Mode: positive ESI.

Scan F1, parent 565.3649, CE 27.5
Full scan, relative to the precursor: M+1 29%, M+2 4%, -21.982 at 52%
mz 69.0943 intens 0.01; mz 80.9480 intens 0.01; mz 146.9367 intens 0.01 "CNaO5S+"; mz 415.4153 intens 0.01; mz 435.3014 intens 0.05 "C23H44N2NaO2S+ loss of C6H10O3"; mz 547.3559 intens 0.02 "C29H52N2NaO4S+ loss of H2O"; mz 565.3633 intens 1.00 "precursor"
ID: Likely formula C29H54N2O5S ([M+Na]+, ion C29H54N2NaO5S+). This ion alone may not settle the call. (p = 0.89). Retention 10.0 min.

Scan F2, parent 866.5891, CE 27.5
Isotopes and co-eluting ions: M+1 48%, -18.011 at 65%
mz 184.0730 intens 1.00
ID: Likely formula C48H84NO10P ([M+H]+, ion C48H85NO10P+). Class: Glycerophospholipids. (p = 0.76). Retention 10.1 min.

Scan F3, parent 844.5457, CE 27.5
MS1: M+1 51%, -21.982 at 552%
mz 86.0965 intens 0.29 "C5H12N+"; mz 93.0689 intens 0.04; mz 146.9813 intens 0.21 "C2H5NaO4P+"; mz 184.0727 intens 0.51; mz 309.2111 intens 0.04; mz 382.3040 intens 0.04; mz 654.2316 intens 0.05; mz 661.4778 intens 1.00
ID: Probably PC 38:6;O, C46H80NO9P, as [M+Na]+. (p = 0.75). Retention 10.1 min.

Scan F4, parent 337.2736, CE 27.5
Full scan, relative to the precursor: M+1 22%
mz 55.0546 intens 0.13 "C4H7+"; mz 57.0339 intens 0.15 "C3H5O+"; mz 57.0701 intens 0.10 "C4H9+"; mz 67.0544 intens 0.36 "C5H7+"; mz 69.0700 intens 0.40 "C5H9+"; mz 80.9478 intens 0.13; mz 81.0698 intens 0.56 "C6H9+"; mz 83.0855 intens 0.29 "C6H11+"; mz 90.9765 intens 0.14; mz 93.0699 intens 0.13 "C7H9+"; mz 95.0855 intens 0.35 "C7H11+"; mz 97.1011 intens 0.10 "C7H13+"; mz 109.1010 intens 0.26 "C8H13+"; mz 121.1011 intens 0.10 "C9H13+"; mz 123.1167 intens 0.27 "C9H15+"; mz 135.1171 intens 0.10 "C10H15+"; mz 147.1161 intens 0.10 "C11H15+ loss of C10H22O3"; mz 337.2715 intens 1.00 "precursor"
ID: Probably MG 18:2, C21H38O4, as [M+H-H2O]+. (p = 0.88). Retention 9.6 min.

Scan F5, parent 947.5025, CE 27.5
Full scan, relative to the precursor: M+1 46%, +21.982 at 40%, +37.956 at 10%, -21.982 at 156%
mz 81.0698 intens 0.07 "C6H9+"; mz 83.0855 intens 0.03; mz 176.9924 intens 0.05 "C3H7NaO5P+"; mz 195.0033 intens 0.05 "C3H9NaO6P+"; mz 256.7969 intens 0.03; mz 256.9591 intens 0.29 "C3H8NaO8P2+"; mz 274.9688 intens 0.49 "C3H10NaO9P2+"; mz 324.9926 intens 0.04; mz 337.2728 intens 1.00 "C21H37O3+"; mz 349.0059 intens 0.07; mz 355.6963 intens 0.04; mz 439.2185 intens 0.14; mz 457.2319 intens 0.04 "C21H39NaO7P+"; mz 532.6733 intens 0.03; mz 570.1829 intens 0.04; mz 593.2251 intens 0.15; mz 611.2338 intens 0.60 "C24H46NaO12P2+"; mz 644.7455 intens 0.04
ID: [M+Na]+ of C45H82O15P2; a weak lead is CCCCCC=CCC=CCCCCCCCC(=O)OCC(O)COP(=O)(O)OCC(O)COP(=O)(O)OCC(O)COC(=O)CCCCCCCC=CCC=CCCCCC or something close to it. (p = 0.63). Retention 9.6 min.
Chance of each structure for C45H82O15P2 [M+Na]+: 0.63 CCCCCC=CCC=CCCCCCCCC(=O)OCC(O)COP(=O)(O)OCC(O)COP(=O)(O)OCC(O)COC(=O)CCCCCCCC=CCC=CCCCCC | 0.37 none of these

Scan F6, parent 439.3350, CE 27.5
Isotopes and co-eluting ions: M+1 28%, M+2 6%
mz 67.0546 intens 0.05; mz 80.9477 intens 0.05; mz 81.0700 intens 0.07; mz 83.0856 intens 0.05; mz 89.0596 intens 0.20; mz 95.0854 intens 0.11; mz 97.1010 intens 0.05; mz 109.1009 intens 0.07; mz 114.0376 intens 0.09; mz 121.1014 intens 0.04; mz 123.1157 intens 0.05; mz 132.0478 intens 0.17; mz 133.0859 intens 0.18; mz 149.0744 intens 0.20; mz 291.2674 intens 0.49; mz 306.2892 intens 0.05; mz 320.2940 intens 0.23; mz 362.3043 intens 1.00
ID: Small ions: 133.0859 C6H13O3+, 109.1009 C8H13+, 95.0854 C7H11+, 89.0596 C4H9O2+, 83.0856 C6H11+, 81.0700 C6H9+, 67.0546 C5H7+. Possible markers: 133.0859 (polyethylene glycol unit), 89.0596 (polyethylene glycol unit). Retention 10.1 min.

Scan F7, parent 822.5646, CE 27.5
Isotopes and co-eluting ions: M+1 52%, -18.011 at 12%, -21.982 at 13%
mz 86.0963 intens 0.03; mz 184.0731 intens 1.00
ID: Probably PC 38:6;O, C46H80NO9P, as [M+H]+. (p = 0.89). Retention 10.0 min.

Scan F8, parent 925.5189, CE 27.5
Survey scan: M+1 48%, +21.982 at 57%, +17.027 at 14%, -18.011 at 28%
mz 67.0545 intens 0.03; mz 69.0701 intens 0.04; mz 81.0698 intens 0.08 "C6H9+"; mz 95.0855 intens 0.10 "C7H11+"; mz 109.1015 intens 0.04; mz 337.2726 intens 1.00 "C21H37O3+"
ID: Likely DLCL 36:4, CCCCCC=CC=CCCCCCCCCC(=O)OCC(O)COP(=O)(O)OCC(O)COP(=O)(O)OCC(O)COC(=O)CCCCCCCCC=CC=CCCCCC or a close isomer (C45H82O15P2, [M+H]+). Class: Glycerophospholipids. (p = 0.72). Retention 10.2 min.
Chance of each structure for C45H82O15P2 [M+H]+: 0.38 DLCL 36:4, CCCCCC=CC=CCCCCCCCCC(=O)OCC(O)COP(=O)(O)OCC(O)COP(=O)(O)OCC(O)COC(=O)CCCCCCCCC=CC=CCCCCC | 0.62 none of these

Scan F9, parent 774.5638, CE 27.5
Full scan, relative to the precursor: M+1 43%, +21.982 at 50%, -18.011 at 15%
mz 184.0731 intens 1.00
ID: Likely formula C42H80NO9P ([M+H]+, ion C42H81NO9P+). Class: Glycerophospholipids. (p = 0.80). Retention 10.1 min.

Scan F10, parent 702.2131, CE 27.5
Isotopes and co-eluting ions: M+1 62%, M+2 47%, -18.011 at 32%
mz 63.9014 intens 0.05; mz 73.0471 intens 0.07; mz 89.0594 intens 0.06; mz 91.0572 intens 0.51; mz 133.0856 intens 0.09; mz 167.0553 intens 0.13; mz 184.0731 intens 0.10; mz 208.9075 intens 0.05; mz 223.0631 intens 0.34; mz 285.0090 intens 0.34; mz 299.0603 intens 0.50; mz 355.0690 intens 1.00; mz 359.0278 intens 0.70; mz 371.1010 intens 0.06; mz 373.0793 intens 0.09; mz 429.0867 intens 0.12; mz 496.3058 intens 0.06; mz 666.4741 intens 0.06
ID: Reads as siloxane background ion. (p = 0.95). Retention 10.2 min.

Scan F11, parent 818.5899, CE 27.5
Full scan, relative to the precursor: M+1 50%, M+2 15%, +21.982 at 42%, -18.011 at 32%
mz 86.0962 intens 0.05 "C5H12N+"; mz 184.0730 intens 1.00
ID: Probably PC 36:2;O2, C44H84NO10P, as [M+H]+. (p = 0.82). Retention 10.0 min.

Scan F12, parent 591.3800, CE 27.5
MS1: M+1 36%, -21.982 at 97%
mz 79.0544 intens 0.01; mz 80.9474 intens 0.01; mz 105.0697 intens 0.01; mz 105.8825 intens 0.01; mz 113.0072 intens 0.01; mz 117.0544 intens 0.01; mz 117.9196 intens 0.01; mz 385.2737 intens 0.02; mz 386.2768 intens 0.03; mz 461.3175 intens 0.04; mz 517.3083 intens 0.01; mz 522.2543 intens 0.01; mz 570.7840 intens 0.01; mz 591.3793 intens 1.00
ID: Small ions: 117.0544 C5H9O3+, 105.0697 C8H9+, 79.0544 C6H7+. Retention 10.3 min.

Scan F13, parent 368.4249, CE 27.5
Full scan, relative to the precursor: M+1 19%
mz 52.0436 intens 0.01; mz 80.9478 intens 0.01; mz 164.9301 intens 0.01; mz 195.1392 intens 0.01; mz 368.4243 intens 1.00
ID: Best ion formula, uncertain: C25H54N+. Retention 9.9 min.

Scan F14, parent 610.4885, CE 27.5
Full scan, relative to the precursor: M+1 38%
mz 89.0596 intens 0.07; mz 133.0857 intens 0.06; mz 311.2935 intens 1.00 "C20H39O2+"; mz 355.0692 intens 0.05
ID: Likely formula C32H64O9 ([M+NH4]+, ion C32H68NO9+). Class: Fatty Acyls. (p = 0.87). Retention 9.8 min.
Chance of each structure for C32H64O9 [M+NH4]+: 0.46 CCCCCCCCCCCCCCCCCC(=O)OCCOCCOCCOCCOCCOCCOCCO | 0.54 none of these

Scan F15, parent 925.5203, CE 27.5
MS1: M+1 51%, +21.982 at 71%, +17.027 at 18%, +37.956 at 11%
mz 67.0544 intens 0.05 "C5H7+"; mz 81.0699 intens 0.09 "C6H9+"; mz 83.0855 intens 0.04 "C6H11+"; mz 93.0701 intens 0.03; mz 95.0855 intens 0.09 "C7H11+"; mz 97.1011 intens 0.03; mz 109.1009 intens 0.05 "C8H13+"; mz 121.1013 intens 0.04 "C9H13+"; mz 155.0103 intens 0.03; mz 337.2729 intens 1.00 "C21H37O3+"; mz 338.2762 intens 0.03
ID: [M+H]+ of C45H82O15P2; a weak lead is CCCCCC=CCC=CCCCCCCCC(=O)OCC(O)COP(=O)(O)OCC(O)COP(=O)(O)OCC(O)COC(=O)CCCCCCCC=CCC=CCCCCC or something close to it. (p = 0.68). Retention 10.0 min.
Chance of each structure for C45H82O15P2 [M+H]+: 0.68 CCCCCC=CCC=CCCCCCCCC(=O)OCC(O)COP(=O)(O)OCC(O)COP(=O)(O)OCC(O)COC(=O)CCCCCCCC=CCC=CCCCCC | 0.32 none of these

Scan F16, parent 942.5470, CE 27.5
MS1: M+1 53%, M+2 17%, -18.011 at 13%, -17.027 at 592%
mz 81.0701 intens 0.04 "C6H9+"; mz 95.0852 intens 0.03; mz 337.2731 intens 1.00 "C21H37O3+"; mz 338.2764 intens 0.04
ID: [M+NH4]+ of C45H82O15P2; a weak lead is CCCCCC=CCC=CCCCCCCCC(=O)OCC(O)COP(=O)(O)OCC(O)COP(=O)(O)OCC(O)COC(=O)CCCCCCCC=CCC=CCCCCC or something close to it. Class: Glycerophospholipids. This ion alone may not settle the call. (p = 0.58). Retention 9.9 min.

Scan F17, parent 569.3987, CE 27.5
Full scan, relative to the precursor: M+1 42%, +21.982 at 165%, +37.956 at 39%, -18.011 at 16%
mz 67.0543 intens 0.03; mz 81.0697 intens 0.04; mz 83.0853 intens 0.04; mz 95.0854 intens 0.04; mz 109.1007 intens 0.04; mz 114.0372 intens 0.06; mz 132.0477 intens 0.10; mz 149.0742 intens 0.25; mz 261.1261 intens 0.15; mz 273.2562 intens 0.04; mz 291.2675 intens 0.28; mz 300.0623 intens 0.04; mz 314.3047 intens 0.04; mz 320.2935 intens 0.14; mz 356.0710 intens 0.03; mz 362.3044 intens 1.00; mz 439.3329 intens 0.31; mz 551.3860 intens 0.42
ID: Tentative formulas, best first: C31H57N2O5S+ 0.08. Retention 10.1 min.

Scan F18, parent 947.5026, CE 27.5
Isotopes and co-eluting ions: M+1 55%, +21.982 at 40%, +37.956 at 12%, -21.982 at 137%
mz 81.0696 intens 0.07 "C6H9+"; mz 103.1229 intens 0.06; mz 144.9158 intens 0.06; mz 195.0023 intens 0.15 "C3H9NaO6P+"; mz 231.0448 intens 0.08; mz 256.9576 intens 0.39 "C3H8NaO8P2+"; mz 274.9686 intens 0.41 "C3H10NaO9P2+"; mz 337.2729 intens 1.00 "C21H37O3+"; mz 349.0040 intens 0.08; mz 381.9148 intens 0.06; mz 439.2224 intens 0.29; mz 453.6861 intens 0.07; mz 531.2644 intens 0.28; mz 593.2250 intens 0.31; mz 611.2329 intens 0.66; mz 855.5737 intens 0.07; mz 868.9227 intens 0.08; mz 872.1635 intens 0.07
ID: [M+Na]+ of C45H82O15P2; a weak lead is CCCCCC=CCC=CCCCCCCCC(=O)OCC(O)COP(=O)(O)OCC(O)COP(=O)(O)OCC(O)COC(=O)CCCCCCCC=CCC=CCCCCC or something close to it. Class: Glycerophospholipids. (p = 0.62). Retention 10.0 min.
Chance of each structure for C45H82O15P2 [M+Na]+: 0.62 CCCCCC=CCC=CCCCCCCCC(=O)OCC(O)COP(=O)(O)OCC(O)COP(=O)(O)OCC(O)COC(=O)CCCCCCCC=CCC=CCCCCC | 0.38 none of these

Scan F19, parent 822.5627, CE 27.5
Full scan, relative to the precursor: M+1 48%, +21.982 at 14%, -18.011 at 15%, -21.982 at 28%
mz 86.0963 intens 0.06 "C5H12N+"; mz 184.0731 intens 1.00
ID: Likely formula C46H82NO10P ([M+H-H2O]+, ion C46H81NO9P+). Class: Glycerophospholipids. (p = 0.80). Retention 9.8 min.

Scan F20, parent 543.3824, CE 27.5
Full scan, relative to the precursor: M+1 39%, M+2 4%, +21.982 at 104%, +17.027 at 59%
mz 69.0702 intens 0.04 "C5H9+"; mz 83.0855 intens 0.04; mz 97.1012 intens 0.04 "C7H13+"; mz 102.1274 intens 0.03; mz 114.0370 intens 0.05 "C5H8NS+"; mz 132.0474 intens 0.05 "C5H10NOS+"; mz 149.0746 intens 0.10 "C5H13N2OS+"; mz 243.1161 intens 0.04; mz 261.1259 intens 0.06 "C11H21N2O3S+"; mz 265.2518 intens 0.38 "C18H33O+"; mz 336.2887 intens 1.00 "C21H38NO2+"; mz 336.3290 intens 0.04; mz 413.3198 intens 0.23 "C23H45N2O2S+ loss of C6H10O3"; mz 479.1044 intens 0.11; mz 497.1193 intens 0.03; mz 525.3723 intens 0.38 "C29H53N2O4S+ loss of H2O"
ID: Likely formula C29H54N2O5S ([M+H]+, ion C29H55N2O5S+). (p = 0.90). Retention 10.2 min.
Chance of each structure for C29H54N2O5S [M+H]+: 0.17 CCCCCCCCC=CCCCCCCCC(=O)SCCNC(=O)CCNC(=O)C(O)C(C)(C)CO (in silico) | 0.83 none of these

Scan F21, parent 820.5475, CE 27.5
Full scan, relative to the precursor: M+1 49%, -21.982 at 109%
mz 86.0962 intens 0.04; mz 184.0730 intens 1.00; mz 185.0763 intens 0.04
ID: Probably PC 38:7;O, C46H78NO9P, as [M+H]+. (p = 0.89). Retention 10.1 min.

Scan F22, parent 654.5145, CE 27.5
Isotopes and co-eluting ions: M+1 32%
mz 89.0594 intens 0.11; mz 133.0858 intens 0.08; mz 311.2937 intens 1.00 "C20H39O2+"
ID: Likely CCCCCCCCCCCCCCCCCC(=O)OCCOCCOCCOCCOCCOCCOCCOCCO or a close isomer (C34H68O10, [M+NH4]+). Class: Fatty Acyls. (p = 0.74). Retention 9.5 min.
Chance of each structure for C34H68O10 [M+NH4]+: 0.74 CCCCCCCCCCCCCCCCCC(=O)OCCOCCOCCOCCOCCOCCOCCOCCO | 0.26 none of these

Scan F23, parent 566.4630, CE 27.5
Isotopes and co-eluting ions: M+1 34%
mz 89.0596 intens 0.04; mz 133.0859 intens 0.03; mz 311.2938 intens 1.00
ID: Tentative formulas, best first: C30H64NO8+ 0.44. Retention 10.0 min.

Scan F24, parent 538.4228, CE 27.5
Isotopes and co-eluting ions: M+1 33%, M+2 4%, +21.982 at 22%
mz 86.0966 intens 0.05 "C5H12N+"; mz 104.1068 intens 1.00 "C5H14NO+"; mz 184.0729 intens 0.14; mz 538.4266 intens 0.14 "precursor"
ID: Likely formula C28H60NO6P ([M+H]+, ion C28H61NO6P+). Class: Glycerophospholipids. (p = 0.87). Retention 10.3 min.

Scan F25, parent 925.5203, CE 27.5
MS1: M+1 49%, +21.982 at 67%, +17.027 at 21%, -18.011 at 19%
mz 67.0542 intens 0.04; mz 69.0700 intens 0.04 "C5H9+"; mz 81.0698 intens 0.09 "C6H9+"; mz 83.0854 intens 0.05 "C6H11+"; mz 95.0855 intens 0.08 "C7H11+"; mz 109.1014 intens 0.05 "C8H13+"; mz 123.1167 intens 0.03; mz 337.2730 intens 1.00 "C21H37O3+"
ID: [M+H]+ of C45H82O15P2; a weak lead is CCCCCC=CCC=CCCCCCCCC(=O)OCC(O)COP(=O)(O)OCC(O)COP(=O)(O)OCC(O)COC(=O)CCCCCCCC=CCC=CCCCCC or something close to it. (p = 0.67). Retention 9.6 min.
Chance of each structure for C45H82O15P2 [M+H]+: 0.67 CCCCCC=CCC=CCCCCCCCC(=O)OCC(O)COP(=O)(O)OCC(O)COP(=O)(O)OCC(O)COC(=O)CCCCCCCC=CCC=CCCCCC | 0.33 none of these

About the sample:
MS platform: Thermo Q Exactive Orbitrap
Run details: method: positive mode; run type: pooled QC; chromatography: Reversed phase; Imtakt Cadenza CD-C18 (150 x 2.1mm, 3um); sample source: Heart; material: Heart; treatment: High Fat Diet
Title: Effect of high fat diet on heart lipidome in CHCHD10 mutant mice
